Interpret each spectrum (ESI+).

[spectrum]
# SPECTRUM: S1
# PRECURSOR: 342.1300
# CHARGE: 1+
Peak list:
'60.0812','5' C3H10N+; '70.0656','4' C4H8N+; '85.0284','8' C4H5O2+; '86.0965','18' C5H12N+; '104.1069','100' C5H14NO+; '124.9995','6' C2H6O4P+
'138.0218','4'; '159.0653','4' C7H11O4+ (C5H14NO4P lost); '184.0732','85' C5H15NO4P+ (C7H10O4 lost); '342.1307','20' C12H25NO8P+ (precursor)
Interpretation: Likely formula C12H24NO8P ([M+H]+, ion C12H25NO8P+). Likely class: Glycerophospholipids. (p = 0.84). It comes off at 0.3 min.
Ranked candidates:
CC(=O)OCC(COP(=O)([O-])OCC[N+](C)(C)C)OC(C)=O as [M+H]+ (0.48)
CC(=O)OC(C)C(=O)OCCOP(=O)(O)OCC[N+](C)(C)C as [M+H]+ (0.06)
none of these (0.46)

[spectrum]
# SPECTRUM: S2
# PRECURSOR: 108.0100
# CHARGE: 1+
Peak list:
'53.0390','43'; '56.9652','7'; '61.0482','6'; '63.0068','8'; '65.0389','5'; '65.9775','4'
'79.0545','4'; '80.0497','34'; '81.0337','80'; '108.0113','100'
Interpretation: No confident formula. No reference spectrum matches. It comes off at 0.3 min.

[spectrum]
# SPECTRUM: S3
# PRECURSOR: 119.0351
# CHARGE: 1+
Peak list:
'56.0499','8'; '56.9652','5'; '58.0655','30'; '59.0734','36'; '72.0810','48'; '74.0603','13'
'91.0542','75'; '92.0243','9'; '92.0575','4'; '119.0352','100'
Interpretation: Composition C5H3N4+; not identified further. This ion alone may not settle the call. It comes off at 0.3 min.

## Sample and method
Organism: Mus musculus
Acquired on: Q Exactive
Preparation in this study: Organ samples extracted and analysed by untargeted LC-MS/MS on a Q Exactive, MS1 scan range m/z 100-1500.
Sex: female
Material: heart
Title: ABX 3D Mouse Plates 22-28
Repository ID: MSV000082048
